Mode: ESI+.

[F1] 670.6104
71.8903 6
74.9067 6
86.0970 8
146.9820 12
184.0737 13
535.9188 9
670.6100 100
Reads as inorganic or metal-containing ion. Estimated probability 0.65. Elutes at 336 s.

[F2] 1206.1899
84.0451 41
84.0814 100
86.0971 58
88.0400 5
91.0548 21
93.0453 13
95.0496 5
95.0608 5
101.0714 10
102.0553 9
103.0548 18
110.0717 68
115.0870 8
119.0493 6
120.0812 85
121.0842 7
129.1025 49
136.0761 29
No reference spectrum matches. No confident formula. Low-mass fragments fit 120.0812 C8H10N+, 110.0717 C5H8N3+, 84.0814 C5H10N+. Commonly read as 120.0812 (phenylalanine immonium), 110.0717 (histidine immonium), 84.0814 (lysine or pipecolate immonium), though other structures fit. Elutes at 355 s.

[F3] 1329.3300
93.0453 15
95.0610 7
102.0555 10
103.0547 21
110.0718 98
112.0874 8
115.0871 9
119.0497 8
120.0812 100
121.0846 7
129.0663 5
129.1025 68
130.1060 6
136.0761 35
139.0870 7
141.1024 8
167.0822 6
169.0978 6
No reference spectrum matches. No confident formula. Low-mass fragments fit 136.0761 C8H10NO+, 120.0812 C8H10N+, 110.0718 C5H8N3+. Commonly read as 136.0761 (tyrosine immonium), 120.0812 (phenylalanine immonium), 110.0718 (histidine immonium), though other structures fit. Elutes at 360 s.

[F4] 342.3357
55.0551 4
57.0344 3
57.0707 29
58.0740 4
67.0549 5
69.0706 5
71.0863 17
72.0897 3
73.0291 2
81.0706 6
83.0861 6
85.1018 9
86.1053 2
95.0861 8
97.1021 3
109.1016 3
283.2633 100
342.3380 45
[M]+ of C21H44NO2; probably hexadecanoylcholine, CCCCCCCCCCCCCCCC(=O)OCC[N+](C)(C)C or a near isomer. Class: Organonitrogen compounds. Estimated probability 0.70. Elutes at 183 s.
Possible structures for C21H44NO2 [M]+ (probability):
  hexadecanoylcholine, CCCCCCCCCCCCCCCC(=O)OCC[N+](C)(C)C, p=0.70
  something else, p=0.30

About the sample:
Organism or sample type: Mus musculus
Acquired on: Q Exactive Plus
Study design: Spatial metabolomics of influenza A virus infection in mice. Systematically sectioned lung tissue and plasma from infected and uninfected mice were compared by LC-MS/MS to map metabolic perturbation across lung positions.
Run details: extract: methanol-water then dichloromethane-methanol; material: lung tissue; method: C8 reverse phase, positive polarity, ddMS2, Q Exactive Plus; treatment: influenza A virus infection; latitude and longitude as deposited: 35.19 N, 97.44 W; health: influenza
Project: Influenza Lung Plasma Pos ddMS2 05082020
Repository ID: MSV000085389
